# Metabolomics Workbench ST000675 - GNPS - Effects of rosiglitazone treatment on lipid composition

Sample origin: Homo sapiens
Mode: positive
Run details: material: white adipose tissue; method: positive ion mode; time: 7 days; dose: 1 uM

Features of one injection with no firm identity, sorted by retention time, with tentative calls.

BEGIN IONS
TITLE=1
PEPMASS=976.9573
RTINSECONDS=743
959.980 4
959.949 8
959.913 5
959.803 9
934.827 4
927.971 4
916.757 4
705.718 6 C47H93O3+
705.690 4
703.696 36 C47H91O3+
679.566 6
677.680 100 C45H89O3+
677.559 5
675.665 31 C45H87O3+
655.565 8
649.667 4
647.637 5 C43H83O3+
629.543 4
627.544 6
605.541 11
601.519 6
591.576 14 C39H75O3+
578.525 5
577.526 10
563.538 5 C37H71O3+
551.513 4
116.143 11
88.113 25
END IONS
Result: Ion formula probably C63H126NO5+.

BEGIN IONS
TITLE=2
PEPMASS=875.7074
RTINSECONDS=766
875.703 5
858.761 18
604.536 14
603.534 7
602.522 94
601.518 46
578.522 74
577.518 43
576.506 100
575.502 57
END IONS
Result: Ion formula probably C55H96NaO6+. The call may need more than this one scan.

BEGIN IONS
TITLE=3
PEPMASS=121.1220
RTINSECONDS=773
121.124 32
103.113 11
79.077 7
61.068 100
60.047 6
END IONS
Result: Ion formula probably C6H17O2+. Some main peaks are unassigned, so the spectrum may be mixed.

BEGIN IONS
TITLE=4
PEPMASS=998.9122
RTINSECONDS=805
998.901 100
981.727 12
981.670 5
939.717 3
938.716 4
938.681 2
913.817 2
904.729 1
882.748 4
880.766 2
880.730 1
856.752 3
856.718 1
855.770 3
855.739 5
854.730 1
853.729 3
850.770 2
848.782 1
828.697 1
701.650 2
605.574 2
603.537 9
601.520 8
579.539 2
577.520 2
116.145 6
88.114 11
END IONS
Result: Ion formula probably C64H120NO6+.

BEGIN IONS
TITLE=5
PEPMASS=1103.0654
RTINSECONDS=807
1103.065 100 C71H140NO6+ precursor
829.800 20 C55H105O4+
803.783 22 C53H103O4+
801.771 7 C53H101O4+
775.756 1
773.740 1 C51H97O4+
633.580 1
605.548 7
577.518 14
END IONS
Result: Ion formula probably C71H140NO6+.

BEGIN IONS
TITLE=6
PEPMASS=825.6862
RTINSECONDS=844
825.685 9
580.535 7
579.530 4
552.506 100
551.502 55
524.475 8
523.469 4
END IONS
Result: Composition C51H94NaO6+; not identified further. This ion alone may not settle the call.

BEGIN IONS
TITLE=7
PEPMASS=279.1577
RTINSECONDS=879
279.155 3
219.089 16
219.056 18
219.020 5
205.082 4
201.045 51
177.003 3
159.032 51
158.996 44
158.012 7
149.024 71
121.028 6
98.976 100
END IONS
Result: Probably not a sample metabolite as such: calcium adduct ion, CaC10H27N2O4+.

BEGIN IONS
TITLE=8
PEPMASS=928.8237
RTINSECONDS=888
928.829 100 C59H110NO6+ precursor
911.801 6
893.784 1
655.563 1 C43H75O4+
631.564 10 C41H75O4+
630.550 1
629.547 20
628.541 1
627.532 2 C41H71O4+
605.547 2
603.535 7 C39H71O4+
601.517 10 C39H69O4+
579.524 1
END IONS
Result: Composition C59H110NO6+; not identified further. Class: Glycerolipids.

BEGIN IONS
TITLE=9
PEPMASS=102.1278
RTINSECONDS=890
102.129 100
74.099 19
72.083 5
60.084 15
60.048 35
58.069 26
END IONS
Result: Ion formula probably C6H16N+. May be an in-source fragment.

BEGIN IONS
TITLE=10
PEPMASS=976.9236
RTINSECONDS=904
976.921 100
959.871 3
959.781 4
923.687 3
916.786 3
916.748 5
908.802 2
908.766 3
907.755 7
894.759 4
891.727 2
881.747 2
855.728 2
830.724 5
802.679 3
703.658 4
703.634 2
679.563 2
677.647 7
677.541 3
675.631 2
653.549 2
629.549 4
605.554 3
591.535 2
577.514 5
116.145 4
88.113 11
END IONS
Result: Ion formula probably C62H122NO6+.

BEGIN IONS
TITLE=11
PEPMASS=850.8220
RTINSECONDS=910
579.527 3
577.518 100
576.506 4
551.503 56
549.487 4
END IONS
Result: Ion formula probably C54H108NO5+.

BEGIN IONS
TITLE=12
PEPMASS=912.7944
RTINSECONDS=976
912.804 100 C58H106NO6+ precursor
854.726 3 C54H96NO6+ loss of C4H10
830.727 17 C52H96NO6+ loss of C6H10
827.709 7 C53H95O6+ loss of C5H11N
615.558 1
615.527 1
END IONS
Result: Ion formula probably C58H106NO6+.

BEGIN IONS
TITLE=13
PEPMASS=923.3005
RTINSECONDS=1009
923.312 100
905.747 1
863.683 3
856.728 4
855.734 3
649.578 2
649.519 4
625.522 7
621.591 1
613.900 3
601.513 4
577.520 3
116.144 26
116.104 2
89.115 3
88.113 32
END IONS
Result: Fragments with one fitting formula: 116.144 C7H18N+, 88.113 C5H14N+. No formula scored well. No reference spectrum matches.

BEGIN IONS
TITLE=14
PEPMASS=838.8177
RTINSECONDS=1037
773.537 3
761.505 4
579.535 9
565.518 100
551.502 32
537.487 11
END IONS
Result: Ion formula probably C53H108NO5+. Some main peaks are unassigned, so the spectrum may be mixed.

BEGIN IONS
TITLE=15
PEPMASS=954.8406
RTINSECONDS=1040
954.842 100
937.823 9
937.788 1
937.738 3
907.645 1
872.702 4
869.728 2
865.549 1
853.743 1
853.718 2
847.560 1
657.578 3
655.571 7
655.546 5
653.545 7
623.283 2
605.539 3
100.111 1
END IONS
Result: Mass differences fit NH3 to 937.823. Fragments with one fitting formula: 100.111 C6H14N+. No formula scored well. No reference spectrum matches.

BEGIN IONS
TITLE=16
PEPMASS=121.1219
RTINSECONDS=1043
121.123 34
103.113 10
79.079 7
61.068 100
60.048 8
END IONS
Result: Ion formula probably C6H17O2+. Some main peaks are unassigned, so the spectrum may be mixed.

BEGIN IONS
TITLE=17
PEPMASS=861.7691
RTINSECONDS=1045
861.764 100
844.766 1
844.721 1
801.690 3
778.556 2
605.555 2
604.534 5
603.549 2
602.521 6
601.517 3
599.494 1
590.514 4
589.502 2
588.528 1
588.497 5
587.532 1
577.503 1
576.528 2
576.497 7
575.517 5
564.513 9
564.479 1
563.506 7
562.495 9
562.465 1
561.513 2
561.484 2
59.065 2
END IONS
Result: Ion formula probably C54H102NO6+. The selected precursor is its M+1 isotope peak.

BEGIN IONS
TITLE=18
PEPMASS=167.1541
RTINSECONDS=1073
167.154 100 C10H19N2+ precursor
149.028 4
139.111 11
126.054 3
125.109 51 C7H13N2+ loss of C3H6
110.080 13
108.083 21
108.078 23
93.056 6 C6H7N+•
91.058 6
83.060 16 C4H7N2+ loss of C6H12
END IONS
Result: Ion formula probably C10H19N2+.

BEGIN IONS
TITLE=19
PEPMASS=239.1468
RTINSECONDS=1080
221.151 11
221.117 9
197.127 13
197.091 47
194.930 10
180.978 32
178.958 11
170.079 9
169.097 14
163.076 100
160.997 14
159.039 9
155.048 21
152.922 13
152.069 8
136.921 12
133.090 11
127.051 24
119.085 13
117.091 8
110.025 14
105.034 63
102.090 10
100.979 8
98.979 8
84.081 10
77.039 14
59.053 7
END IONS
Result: Fragments with one fitting formula: 119.085 C9H11+, 84.081 C5H10N+, 77.039 C6H5+. No formula scored well. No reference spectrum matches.

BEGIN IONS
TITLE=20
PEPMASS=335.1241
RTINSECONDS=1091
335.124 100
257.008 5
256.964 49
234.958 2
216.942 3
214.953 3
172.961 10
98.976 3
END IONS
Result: Composition C19H20NaO4+; not identified further. This ion alone may not settle the call.
